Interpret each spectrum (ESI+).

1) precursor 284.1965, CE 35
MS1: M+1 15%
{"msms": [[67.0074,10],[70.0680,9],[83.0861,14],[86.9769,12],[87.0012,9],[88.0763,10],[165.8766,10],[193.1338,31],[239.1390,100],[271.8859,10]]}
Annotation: Ion formula probably C14H26N3O3+. Confidence 0.51. Retention time: 4.5 min.
Assigned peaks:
  m/z 83.0861 C6H11+
  m/z 88.0763 C4H10NO+
  m/z 193.1338 C11H17N2O+
  m/z 239.1390 C12H19N2O3+

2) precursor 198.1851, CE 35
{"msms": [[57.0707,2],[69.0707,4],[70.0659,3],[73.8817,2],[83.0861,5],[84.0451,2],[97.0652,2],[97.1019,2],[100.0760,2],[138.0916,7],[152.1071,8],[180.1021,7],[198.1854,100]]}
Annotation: Likely formula C12H23NO ([M+H]+, ion C12H24NO+). The spectrum may be mixed. Retention time: 4.4 min.

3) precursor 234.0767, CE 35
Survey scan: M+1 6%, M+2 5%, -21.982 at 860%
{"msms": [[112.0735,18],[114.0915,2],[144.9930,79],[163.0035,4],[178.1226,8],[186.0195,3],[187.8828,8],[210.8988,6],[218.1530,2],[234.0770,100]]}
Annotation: [M+Na]+ of C7H17NO4S; best candidate, uncertain: C[N+](C)(CCO)CCCS(=O)(=O)[O-]. Class: Organic sulfonic acids and derivatives. Confidence 0.54. Retention time: 4.5 min.
Candidates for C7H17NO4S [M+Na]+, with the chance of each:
  C[N+](C)(CCO)CCCS(=O)(=O)[O-] 54%
  other 46%
Assigned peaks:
  m/z 112.0735 C4H11NNaO+
  m/z 144.9930 C3H6NaO3S+
  m/z 163.0035 C3H8NaO4S+
  m/z 234.0770 precursor

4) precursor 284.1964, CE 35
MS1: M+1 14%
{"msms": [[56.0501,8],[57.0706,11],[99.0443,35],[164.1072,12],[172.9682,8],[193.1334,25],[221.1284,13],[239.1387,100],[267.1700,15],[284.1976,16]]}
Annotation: Ion formula probably C14H26N3O3+. A better scan would help confirm this. Confidence 0.84. Retention time: 4.3 min.
Assigned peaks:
  m/z 56.0501 C3H6N+
  m/z 57.0706 C4H9+
  m/z 99.0443 C5H7O2+
  m/z 164.1072 C10H14NO+
  m/z 193.1334 C11H17N2O+
  m/z 221.1284 C12H17N2O2+
  m/z 239.1387 C12H19N2O3+
  m/z 284.1976 precursor

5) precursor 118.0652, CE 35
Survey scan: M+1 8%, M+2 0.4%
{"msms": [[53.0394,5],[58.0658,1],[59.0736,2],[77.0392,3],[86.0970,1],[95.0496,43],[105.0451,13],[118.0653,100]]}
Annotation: Ion formula probably C8H8N+. Retention time: 4.5 min.

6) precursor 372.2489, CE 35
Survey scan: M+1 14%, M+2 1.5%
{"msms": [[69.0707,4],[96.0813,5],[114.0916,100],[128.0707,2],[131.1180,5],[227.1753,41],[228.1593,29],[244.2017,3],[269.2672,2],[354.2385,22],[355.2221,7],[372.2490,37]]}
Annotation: Likely formula C18H33N3O5 ([M+H]+, ion C18H34N3O5+). Confidence 0.81. Retention time: 4.4 min.
Candidates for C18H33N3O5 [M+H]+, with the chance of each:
  NC(=O)CCCCCNC(=O)CCCCCNC(=O)CCCCC(=O)O (in silico) 12%
  CC(=O)CCC(NC(=O)CCCCCNC(=O)CCCCCN)C(=O)O (in silico) 3%
  other 85%
Assigned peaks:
  m/z 69.0707 C5H9+
  m/z 96.0813 C6H10N+
  m/z 114.0916 C6H12NO+
  m/z 131.1180 C6H15N2O+
  m/z 227.1753 C12H23N2O2+
  m/z 228.1593 C12H22NO3+
  m/z 372.2490 precursor

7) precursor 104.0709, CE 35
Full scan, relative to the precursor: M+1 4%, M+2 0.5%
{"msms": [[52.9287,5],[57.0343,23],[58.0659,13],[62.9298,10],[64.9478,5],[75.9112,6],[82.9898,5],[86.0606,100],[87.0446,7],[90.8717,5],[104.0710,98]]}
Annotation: Likely 3-aminoisobutanoic acid, CC(CN)C(=O)O (C4H9NO2, [M+H]+). Confidence 0.78. Retention time: 4.4 min.
Candidates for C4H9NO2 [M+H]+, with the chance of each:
  3-aminoisobutanoic acid, CC(CN)C(=O)O 78%
  other 22%
Assigned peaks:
  m/z 57.0343 C3H5O+
  m/z 58.0659 C3H8N+
  m/z 86.0606 C4H8NO+
  m/z 87.0446 C4H7O2+
  m/z 104.0710 precursor

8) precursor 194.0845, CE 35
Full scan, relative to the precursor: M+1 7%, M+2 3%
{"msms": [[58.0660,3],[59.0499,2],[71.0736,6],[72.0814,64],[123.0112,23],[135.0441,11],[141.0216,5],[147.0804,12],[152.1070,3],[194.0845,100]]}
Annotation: Ion formula probably C7H16NO3S+. Confidence 0.77. Retention time: 4.5 min.
Assigned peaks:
  m/z 58.0660 C3H8N+
  m/z 72.0814 C4H10N+
  m/z 123.0112 C3H7O3S+
  m/z 194.0845 precursor

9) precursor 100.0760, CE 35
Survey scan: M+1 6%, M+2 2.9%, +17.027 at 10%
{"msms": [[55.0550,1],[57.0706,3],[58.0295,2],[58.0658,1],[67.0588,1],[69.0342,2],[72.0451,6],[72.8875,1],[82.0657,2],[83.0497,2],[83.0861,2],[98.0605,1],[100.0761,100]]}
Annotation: Likely formula C5H9NO ([M+H]+, ion C5H10NO+). Confidence 0.87. Retention time: 4.5 min.
Candidates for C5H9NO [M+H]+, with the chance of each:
  Butyl isocyanate, CCCCN=C=O 16%
  4-ethylazetidin-2-one, CCC1CC(=O)N1 7%
  other 77%
Assigned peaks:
  m/z 55.0550 C4H7+
  m/z 57.0706 C4H9+
  m/z 58.0295 C2H4NO+
  m/z 58.0658 C3H8N+
  m/z 69.0342 C4H5O+
  m/z 72.0451 C3H6NO+
  m/z 82.0657 C5H8N+
  m/z 83.0497 C5H7O+
  m/z 100.0761 precursor

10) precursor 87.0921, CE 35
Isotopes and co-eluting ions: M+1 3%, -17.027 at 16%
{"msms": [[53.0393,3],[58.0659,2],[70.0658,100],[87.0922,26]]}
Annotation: Likely formula C4H10N2 ([M+H]+, ion C4H11N2+). Confidence 0.85. Retention time: 4.5 min.
Candidates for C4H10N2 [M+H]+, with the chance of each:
  2-methylprop-1-ene-1,1-diamine, CC(C)=C(N)N 11%
  1-imino-2-methylpropan-2-amine, CC(C)(N)C=N 4%
  but-3-ene-1,1-diamine, C=CCC(N)N 4%
  2-(methylideneamino)propan-2-amine, C=NC(C)(C)N 4%
  pyrrolidin-3-amine, NC1CCNC1 3%
  other 74%
Assigned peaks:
  m/z 70.0658 C4H8N+
  m/z 87.0922 precursor

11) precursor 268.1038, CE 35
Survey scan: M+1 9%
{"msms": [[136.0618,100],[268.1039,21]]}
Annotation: [M+H]+ of C10H13N5O4; a weak lead is Adenosine, Nc1ncnc2c1ncn2C1OC(CO)C(O)C1O or something close to it. Confidence 0.54. Retention time: 4.3 min.
Candidates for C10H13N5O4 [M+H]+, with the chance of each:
  2-(hydroxymethyl)-5-(2-imino-1H-purin-9-yl)oxolane-3,4-diol, N=c1nc2c(c[nH]1)ncn2C1OC(CO)C(O)C1O 14%
  Adenosine, Nc1ncnc2c1ncn2C1OC(CO)C(O)C1O 8%
  2-(6-aminopurin-9-yl)-5-methoxyoxolane-3,4-diol, COC1OC(n2cnc3c(N)ncnc32)C(O)C1O 7%
  other 71%
Assigned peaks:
  m/z 136.0618 C5H6N5+
  m/z 268.1039 precursor

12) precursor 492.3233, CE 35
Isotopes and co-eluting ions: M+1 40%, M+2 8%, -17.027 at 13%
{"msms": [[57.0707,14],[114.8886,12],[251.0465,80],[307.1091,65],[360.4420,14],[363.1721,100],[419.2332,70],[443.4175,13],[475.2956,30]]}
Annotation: Likely formula C28H43O4P ([M+NH4]+, ion C28H47NO4P+). Retention time: 4.5 min.

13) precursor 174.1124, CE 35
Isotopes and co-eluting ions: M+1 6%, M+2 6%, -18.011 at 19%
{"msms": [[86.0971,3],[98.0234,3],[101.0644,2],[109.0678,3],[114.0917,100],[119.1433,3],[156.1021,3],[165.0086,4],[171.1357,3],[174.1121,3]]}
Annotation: [M+H]+ of C8H15NO3; best candidate, uncertain: 6-Acetamidohexanoic acid, CC(=O)NCCCCCC(=O)O. Confidence 0.53. Retention time: 4.3 min.
Candidates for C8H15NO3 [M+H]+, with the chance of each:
  6-Acetamidohexanoic acid, CC(=O)NCCCCCC(=O)O 53%
  other 47%
Assigned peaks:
  m/z 114.0917 C6H12NO+
  m/z 174.1121 precursor

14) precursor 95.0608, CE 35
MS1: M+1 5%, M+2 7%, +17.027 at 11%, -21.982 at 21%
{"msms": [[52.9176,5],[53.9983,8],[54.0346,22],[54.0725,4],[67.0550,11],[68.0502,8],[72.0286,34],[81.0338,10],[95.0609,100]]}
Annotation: Precursor loses HCN to 68.0502. No formula scored well. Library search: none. Retention time: 4.5 min.

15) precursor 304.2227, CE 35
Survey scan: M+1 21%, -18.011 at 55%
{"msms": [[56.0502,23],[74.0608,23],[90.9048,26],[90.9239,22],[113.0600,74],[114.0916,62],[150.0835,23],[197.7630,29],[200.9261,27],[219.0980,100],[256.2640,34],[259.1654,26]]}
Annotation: Precursor loses C2H7N to 259.1654. By mass alone: 114.0916 C6H12NO+, 113.0600 C6H9O2+. No formula scored well. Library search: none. Retention time: 4.4 min.

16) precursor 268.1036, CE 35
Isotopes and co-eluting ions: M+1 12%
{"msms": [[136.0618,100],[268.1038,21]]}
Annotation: Likely Adenosine, Nc1ncnc2c1ncn2C1OC(CO)C(O)C1O (C10H13N5O4, [M+H]+). A better scan would help confirm this. Confidence 0.73. Retention time: 4.5 min.
Candidates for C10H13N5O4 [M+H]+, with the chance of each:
  Adenosine, Nc1ncnc2c1ncn2C1OC(CO)C(O)C1O 73%
  other 27%
Assigned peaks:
  m/z 136.0618 C5H6N5+ protonated adenine
  m/z 268.1038 precursor

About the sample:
Instrument: Q Exactive
Preparation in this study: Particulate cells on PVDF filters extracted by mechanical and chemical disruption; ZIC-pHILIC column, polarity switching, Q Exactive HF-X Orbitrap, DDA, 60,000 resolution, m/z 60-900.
Time: 0 hours
Setting: Puget Sound seawater, 8 m depth, summer
Treatment: unamended control (no labelled homarine)
Method: HILIC positive mode DDA
Material: marine particulate matter on filter
Latitude and longitude as deposited: 48.15 N, 123.01 W
Project: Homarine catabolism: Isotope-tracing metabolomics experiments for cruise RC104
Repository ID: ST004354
